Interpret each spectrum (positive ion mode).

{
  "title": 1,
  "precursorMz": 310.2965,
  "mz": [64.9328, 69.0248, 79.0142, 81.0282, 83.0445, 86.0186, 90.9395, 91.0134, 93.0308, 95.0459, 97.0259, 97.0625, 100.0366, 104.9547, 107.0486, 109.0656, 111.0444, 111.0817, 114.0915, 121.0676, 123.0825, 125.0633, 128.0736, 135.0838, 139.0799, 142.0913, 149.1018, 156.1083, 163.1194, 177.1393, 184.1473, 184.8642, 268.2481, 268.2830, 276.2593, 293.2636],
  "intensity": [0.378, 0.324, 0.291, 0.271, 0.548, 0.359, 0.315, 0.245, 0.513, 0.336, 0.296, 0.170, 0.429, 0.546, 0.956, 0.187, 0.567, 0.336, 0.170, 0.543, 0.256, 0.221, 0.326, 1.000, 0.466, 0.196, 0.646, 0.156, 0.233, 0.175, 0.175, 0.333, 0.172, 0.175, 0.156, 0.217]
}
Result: Neutral losses: C3H6 to 268.2481. Formula: undetermined. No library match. It comes off at 6.3 min.

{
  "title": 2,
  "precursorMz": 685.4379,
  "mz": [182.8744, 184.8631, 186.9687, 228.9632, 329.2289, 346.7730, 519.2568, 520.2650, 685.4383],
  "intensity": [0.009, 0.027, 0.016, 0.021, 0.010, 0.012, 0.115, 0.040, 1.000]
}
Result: Tentative composition C42H63NaO4P+. This ion alone may not settle the call. It comes off at 6.6 min.

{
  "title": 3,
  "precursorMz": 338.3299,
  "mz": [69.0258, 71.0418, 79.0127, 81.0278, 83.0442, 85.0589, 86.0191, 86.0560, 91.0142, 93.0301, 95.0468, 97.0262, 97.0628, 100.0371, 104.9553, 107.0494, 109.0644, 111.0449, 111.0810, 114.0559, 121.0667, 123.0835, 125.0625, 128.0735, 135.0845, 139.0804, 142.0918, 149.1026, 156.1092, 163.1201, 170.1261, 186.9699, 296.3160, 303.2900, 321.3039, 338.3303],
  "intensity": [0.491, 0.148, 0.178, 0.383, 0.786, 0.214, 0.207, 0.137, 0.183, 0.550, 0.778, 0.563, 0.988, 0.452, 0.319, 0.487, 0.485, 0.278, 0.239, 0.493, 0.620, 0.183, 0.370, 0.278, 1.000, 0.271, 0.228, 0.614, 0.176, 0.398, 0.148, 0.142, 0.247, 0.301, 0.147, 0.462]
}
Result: Formula: undetermined. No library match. It comes off at 6.8 min.

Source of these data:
Mass spectrometer: impact HD
Sample metadata: run type: blank
Data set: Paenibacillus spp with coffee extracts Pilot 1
